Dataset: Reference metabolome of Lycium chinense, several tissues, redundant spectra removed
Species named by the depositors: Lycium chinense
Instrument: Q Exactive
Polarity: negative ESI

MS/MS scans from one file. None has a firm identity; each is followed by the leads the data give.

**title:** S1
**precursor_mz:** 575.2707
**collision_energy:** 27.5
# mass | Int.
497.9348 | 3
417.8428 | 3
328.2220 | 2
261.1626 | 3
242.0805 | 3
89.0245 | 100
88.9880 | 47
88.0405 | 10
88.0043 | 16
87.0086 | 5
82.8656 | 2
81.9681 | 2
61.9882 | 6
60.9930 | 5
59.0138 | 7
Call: Low-mass fragments fit 89.0245 C3H5O3-, 88.0405 C3H6NO2-, 59.0138 C2H3O2-. Often a marker: 89.0245 (lactate); isomers are possible. No formula scored well. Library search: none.

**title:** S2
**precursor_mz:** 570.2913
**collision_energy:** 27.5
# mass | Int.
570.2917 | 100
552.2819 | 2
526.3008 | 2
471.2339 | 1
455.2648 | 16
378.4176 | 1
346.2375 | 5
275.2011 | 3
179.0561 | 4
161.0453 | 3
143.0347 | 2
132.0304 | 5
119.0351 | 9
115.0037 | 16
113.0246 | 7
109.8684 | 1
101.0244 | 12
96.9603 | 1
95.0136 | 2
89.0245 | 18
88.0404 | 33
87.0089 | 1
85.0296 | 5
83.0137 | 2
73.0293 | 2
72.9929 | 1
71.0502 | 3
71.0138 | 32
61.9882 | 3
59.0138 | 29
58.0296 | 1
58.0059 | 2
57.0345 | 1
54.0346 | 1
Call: C28H44NO11-; most likely C28H45NO11 as [M-H]-. No structure assigned.
Assigned peaks: 570.2917 precursor | 552.2819 C28H42NO10- loss of H2O | 179.0561 C6H11O6- | 161.0453 C6H9O5- | 143.0347 C6H7O4- | 132.0304 C4H6NO4- | 119.0351 C4H7O4- | 115.0037 C4H3O4- | 113.0246 C5H5O3- | 101.0244 C4H5O3- | 95.0136 C5H3O2- | 89.0245 C3H5O3- | 88.0404 C3H6NO2- | 85.0296 C4H5O2- | 83.0137 C4H3O2- | 73.0293 C3H5O2- | 71.0502 C4H7O- | 71.0138 C3H3O2- | 59.0138 C2H3O2- | 58.0296 C2H4NO-

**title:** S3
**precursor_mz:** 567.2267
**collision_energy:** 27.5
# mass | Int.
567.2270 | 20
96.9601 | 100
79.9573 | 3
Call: Ion formula probably C28H39O10S-. Likely class: Steroids and steroid derivatives.
Assigned peaks: 567.2270 precursor | 96.9601 HO4S-
Ranked candidates for C28H40O10S [M-H]-: 2,3-dihydro-3beta-O-sulfate withaferin A, CC1=C(CO)C(=O)OC(C(C)C2CCC3C4CC5OC56C(O)C(OS(=O)(=O)O)CC(=O)C6(C)C4CCC23C)C1, p=13% | CC1=C(C)C(=O)OC(C(C)C2(O)CCC3C4C5OC5C5(O)CC(OS(=O)(=O)O)CC(=O)C5(C)C4CCC32C)C1, p=8% | none of these, p=79%

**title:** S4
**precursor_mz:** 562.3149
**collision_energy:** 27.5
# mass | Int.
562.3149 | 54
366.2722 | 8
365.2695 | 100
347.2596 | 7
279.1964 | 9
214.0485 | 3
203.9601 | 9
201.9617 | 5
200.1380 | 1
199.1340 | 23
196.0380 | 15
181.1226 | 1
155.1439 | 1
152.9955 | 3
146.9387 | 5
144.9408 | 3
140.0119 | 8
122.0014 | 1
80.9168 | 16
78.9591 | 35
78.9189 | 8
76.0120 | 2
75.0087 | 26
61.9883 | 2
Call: C27H49NO9P-; most likely C27H50NO9P as [M-H]-. No structure assigned.

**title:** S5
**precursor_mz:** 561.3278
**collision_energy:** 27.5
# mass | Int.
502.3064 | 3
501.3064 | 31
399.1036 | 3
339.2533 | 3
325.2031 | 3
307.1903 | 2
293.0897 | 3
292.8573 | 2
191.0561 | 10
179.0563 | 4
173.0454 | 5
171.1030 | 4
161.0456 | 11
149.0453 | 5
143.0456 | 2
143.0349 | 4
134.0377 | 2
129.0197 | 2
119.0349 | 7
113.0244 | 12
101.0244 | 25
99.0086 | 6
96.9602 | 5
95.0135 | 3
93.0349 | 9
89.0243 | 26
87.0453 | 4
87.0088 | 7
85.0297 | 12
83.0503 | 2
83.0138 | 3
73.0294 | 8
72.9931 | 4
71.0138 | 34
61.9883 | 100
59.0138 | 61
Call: Ion formula C28H49O11-; adduct and structure open.
Assigned peaks: 191.0561 C7H11O6- | 173.0454 C7H9O5- | 171.1030 C9H15O3- | 161.0456 C6H9O5- | 149.0453 C5H9O5- | 143.0349 C6H7O4- | 119.0349 C4H7O4- | 113.0244 C5H5O3- | 101.0244 C4H5O3- | 99.0086 C4H3O3- | 93.0349 C6H5O- | 89.0243 C3H5O3- | 87.0088 C3H3O3- | 85.0297 C4H5O2- | 73.0294 C3H5O2- | 72.9931 C2HO3- | 71.0138 C3H3O2- | 59.0138 C2H3O2-

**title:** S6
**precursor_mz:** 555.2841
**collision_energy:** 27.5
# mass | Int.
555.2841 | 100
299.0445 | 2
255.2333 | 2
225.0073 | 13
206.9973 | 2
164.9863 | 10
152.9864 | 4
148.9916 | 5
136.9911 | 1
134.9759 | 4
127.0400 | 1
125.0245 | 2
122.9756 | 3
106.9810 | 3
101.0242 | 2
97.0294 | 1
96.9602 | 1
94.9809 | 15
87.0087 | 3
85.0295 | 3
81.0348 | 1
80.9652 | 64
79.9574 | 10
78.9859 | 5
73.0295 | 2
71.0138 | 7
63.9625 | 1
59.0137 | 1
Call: Tentatively the lipid SQMG 16:0 (C25H48O11S, [M-H]-).
Assigned peaks: 555.2841 precursor | 225.0073 C6H9O7S- | 164.9863 C4H5O5S- | 152.9864 C3H5O5S- | 148.9916 C4H5O4S- | 134.9759 C3H3O4S- | 122.9756 C2H3O4S- | 106.9810 C2H3O3S- | 94.9809 CH3O3S- | 87.0087 C3H3O3- | 85.0295 C4H5O2- | 80.9652 HO3S- | 78.9859 CH3O2S- | 71.0138 C3H3O2-

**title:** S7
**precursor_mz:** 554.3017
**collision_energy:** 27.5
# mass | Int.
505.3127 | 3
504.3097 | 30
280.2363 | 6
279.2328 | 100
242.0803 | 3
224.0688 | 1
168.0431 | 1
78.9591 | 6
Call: Likely the lipid LPC 18:2 (C26H50NO7P, [M+Cl]-).
Assigned peaks: 279.2328 C18H31O2-

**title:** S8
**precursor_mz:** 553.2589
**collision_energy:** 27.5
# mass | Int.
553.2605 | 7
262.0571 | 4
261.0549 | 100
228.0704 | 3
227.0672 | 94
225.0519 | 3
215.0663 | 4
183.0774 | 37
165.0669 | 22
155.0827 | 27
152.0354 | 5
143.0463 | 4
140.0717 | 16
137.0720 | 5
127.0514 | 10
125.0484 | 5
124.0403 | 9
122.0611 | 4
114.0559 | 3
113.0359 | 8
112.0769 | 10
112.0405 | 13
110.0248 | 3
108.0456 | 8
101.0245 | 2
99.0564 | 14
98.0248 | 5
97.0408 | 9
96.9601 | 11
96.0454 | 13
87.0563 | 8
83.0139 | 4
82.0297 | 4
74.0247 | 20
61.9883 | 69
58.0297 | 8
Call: Low-mass fragments fit 155.0827 C7H11N2O2-, 152.0354 C7H6NO3-, 140.0717 C7H10NO2-, 127.0514 C5H7N2O2-, 113.0359 C4H5N2O2-, 112.0769 C6H10NO-, 112.0405 C5H6NO2-, 108.0456 C6H6NO-, 99.0564 C4H7N2O-, 98.0248 C4H4NO2-, 97.0408 C4H5N2O-, 96.0454 C5H6NO-, 87.0563 C3H7N2O-, 74.0247 C2H4NO2-, 58.0297 C2H4NO-. Often a marker: 74.0247 (glycinate); isomers are possible. No formula scored well. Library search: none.

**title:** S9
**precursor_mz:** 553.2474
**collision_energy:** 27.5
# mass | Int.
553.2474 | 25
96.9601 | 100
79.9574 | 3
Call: Ion formula probably C28H41O9S-.
Assigned peaks: 553.2474 precursor | 96.9601 HO4S-

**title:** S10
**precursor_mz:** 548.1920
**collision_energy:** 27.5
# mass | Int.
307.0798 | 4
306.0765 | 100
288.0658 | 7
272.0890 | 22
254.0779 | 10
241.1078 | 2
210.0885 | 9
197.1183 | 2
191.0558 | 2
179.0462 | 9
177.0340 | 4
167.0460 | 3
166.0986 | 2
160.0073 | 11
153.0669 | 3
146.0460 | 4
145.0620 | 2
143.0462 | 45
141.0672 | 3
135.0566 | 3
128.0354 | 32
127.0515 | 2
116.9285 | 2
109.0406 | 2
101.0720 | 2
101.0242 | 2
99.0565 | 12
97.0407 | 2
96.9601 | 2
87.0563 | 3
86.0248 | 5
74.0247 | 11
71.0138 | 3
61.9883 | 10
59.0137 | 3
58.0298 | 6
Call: Low-mass fragments fit 143.0462 C5H7N2O3-, 128.0354 C5H6NO3-, 99.0565 C4H7N2O-, 74.0247 C2H4NO2-, 58.0298 C2H4NO-. No formula scored well. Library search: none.

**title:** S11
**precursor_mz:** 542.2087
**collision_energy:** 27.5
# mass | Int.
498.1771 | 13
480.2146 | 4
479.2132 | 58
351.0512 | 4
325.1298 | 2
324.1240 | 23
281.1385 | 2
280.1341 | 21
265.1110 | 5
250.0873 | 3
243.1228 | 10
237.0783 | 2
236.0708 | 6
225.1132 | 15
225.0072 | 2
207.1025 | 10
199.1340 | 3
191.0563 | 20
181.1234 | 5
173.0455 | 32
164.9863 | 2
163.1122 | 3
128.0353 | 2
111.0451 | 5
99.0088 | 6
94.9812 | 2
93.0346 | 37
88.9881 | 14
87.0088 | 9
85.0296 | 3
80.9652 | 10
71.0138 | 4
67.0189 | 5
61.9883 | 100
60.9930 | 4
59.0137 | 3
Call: Low-mass fragments fit 111.0451 C6H7O2-, 99.0088 C4H3O3-, 93.0346 C6H5O-, 87.0088 C3H3O3-. Often a marker: 93.0346 (phenolate); isomers are possible. No formula scored well. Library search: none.

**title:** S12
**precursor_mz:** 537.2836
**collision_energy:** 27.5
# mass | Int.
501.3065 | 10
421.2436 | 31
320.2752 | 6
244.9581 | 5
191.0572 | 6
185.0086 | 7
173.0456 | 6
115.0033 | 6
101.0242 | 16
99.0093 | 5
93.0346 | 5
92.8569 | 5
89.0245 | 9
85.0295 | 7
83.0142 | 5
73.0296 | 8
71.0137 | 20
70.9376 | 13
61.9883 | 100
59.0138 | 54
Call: Low-mass fragments fit 101.0242 C4H5O3-, 99.0093 C4H3O3-, 93.0346 C6H5O-, 89.0245 C3H5O3-, 85.0295 C4H5O2-, 83.0142 C4H3O2-, 73.0296 C3H5O2-, 71.0137 C3H3O2-, 59.0138 C2H3O2-. No formula scored well. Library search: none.

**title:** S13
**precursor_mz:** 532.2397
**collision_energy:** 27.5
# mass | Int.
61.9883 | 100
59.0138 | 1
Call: Ion formula probably C24H38NO12-.

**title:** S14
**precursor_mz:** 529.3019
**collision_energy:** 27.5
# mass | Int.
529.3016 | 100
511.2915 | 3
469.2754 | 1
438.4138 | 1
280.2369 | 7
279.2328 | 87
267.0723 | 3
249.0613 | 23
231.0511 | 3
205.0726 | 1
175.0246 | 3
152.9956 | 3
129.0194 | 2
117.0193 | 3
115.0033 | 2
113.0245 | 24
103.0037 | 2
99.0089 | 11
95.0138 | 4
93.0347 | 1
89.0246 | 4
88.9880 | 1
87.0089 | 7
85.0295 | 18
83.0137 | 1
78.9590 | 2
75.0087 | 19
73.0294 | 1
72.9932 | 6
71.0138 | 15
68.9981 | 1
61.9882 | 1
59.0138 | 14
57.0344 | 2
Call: Ion formula C27H45O10-; adduct and structure open.

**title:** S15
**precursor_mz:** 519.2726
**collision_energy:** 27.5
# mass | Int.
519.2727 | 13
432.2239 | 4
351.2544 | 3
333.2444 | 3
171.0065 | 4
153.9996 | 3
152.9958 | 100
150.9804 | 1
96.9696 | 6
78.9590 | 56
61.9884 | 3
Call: C25H44O9P-; most likely C25H45O9P as [M-H]-. No structure assigned. Likely class: Glycerophospholipids.
Assigned peaks: 519.2727 precursor | 152.9958 C3H6O5P- | 96.9696 H2O4P- | 78.9590 O3P-

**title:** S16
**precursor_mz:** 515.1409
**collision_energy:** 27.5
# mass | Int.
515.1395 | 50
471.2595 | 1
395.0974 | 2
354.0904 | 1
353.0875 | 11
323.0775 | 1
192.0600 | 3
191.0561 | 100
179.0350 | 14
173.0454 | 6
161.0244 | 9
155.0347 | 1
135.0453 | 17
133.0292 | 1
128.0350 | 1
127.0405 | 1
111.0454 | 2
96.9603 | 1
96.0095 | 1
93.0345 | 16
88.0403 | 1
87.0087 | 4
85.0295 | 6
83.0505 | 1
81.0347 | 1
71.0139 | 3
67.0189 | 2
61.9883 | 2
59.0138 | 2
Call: Tentatively O=C(C=Cc1ccc(OC2OC(CO)C(O)C(O)C2O)c(O)c1)OC1CC(O)(C(=O)O)CC(O)C1O or a related isomer (C22H28O14, [M-H]-).
Assigned peaks: 515.1395 precursor | 191.0561 C7H11O6- | 179.0350 C9H7O4- | 173.0454 C7H9O5- | 161.0244 C9H5O3- | 135.0453 C8H7O2- | 93.0345 C6H5O- | 87.0087 C3H3O3- | 85.0295 C4H5O2-
Ranked candidates for C22H28O14 [M-H]-: O=C(C=Cc1ccc(OC2OC(CO)C(O)C(O)C2O)c(O)c1)OC1CC(O)(C(=O)O)CC(O)C1O, p=34% | 4-O-(4-O-glucopyranosylcaffeoyl)quinic acid, O=C(C=Cc1ccc(OC2OC(CO)C(O)C(O)C2O)c(O)c1)OC1C(O)CC(O)(C(=O)O)CC1O, p=4% | none of these, p=62%
